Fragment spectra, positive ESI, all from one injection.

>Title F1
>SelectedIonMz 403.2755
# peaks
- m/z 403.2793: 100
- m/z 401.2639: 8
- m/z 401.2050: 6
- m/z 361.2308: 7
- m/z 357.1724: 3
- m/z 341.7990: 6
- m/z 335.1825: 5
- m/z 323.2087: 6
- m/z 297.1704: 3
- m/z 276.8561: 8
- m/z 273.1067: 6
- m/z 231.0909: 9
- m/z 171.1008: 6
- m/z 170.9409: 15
Losses from the precursor: C3H6 to 361.2308. RT = 6.3 min

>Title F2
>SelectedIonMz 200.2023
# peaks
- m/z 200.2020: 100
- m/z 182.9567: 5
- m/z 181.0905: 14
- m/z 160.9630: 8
Tentative composition C12H26NO+. This scan alone may not settle the call. RT = 6.6 min

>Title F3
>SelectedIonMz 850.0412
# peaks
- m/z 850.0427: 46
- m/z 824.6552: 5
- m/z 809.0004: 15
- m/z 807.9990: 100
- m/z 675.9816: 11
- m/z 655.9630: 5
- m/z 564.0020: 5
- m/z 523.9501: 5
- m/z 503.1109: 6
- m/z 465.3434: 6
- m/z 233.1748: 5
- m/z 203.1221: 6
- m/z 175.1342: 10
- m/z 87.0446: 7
Losses from the precursor: C3H6 to 807.9990. Low-mass fragments fit 87.0446 C4H7O2+. RT = 9.5 min

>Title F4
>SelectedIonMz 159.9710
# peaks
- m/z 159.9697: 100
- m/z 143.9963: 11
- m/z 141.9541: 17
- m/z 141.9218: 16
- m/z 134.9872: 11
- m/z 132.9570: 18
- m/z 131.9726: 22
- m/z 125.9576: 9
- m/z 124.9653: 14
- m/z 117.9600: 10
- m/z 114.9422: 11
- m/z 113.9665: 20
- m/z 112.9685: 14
Tentative composition C4H2NO4S+. This scan alone may not settle the call. RT = 10.0 min

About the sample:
Mass spectrometer: maXis
Study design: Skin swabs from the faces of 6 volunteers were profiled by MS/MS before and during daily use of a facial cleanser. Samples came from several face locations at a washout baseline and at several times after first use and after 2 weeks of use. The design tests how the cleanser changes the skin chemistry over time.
Sample: run type: blank
Study: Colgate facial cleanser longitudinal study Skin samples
Tags: Facial cleanser, skin, temporal
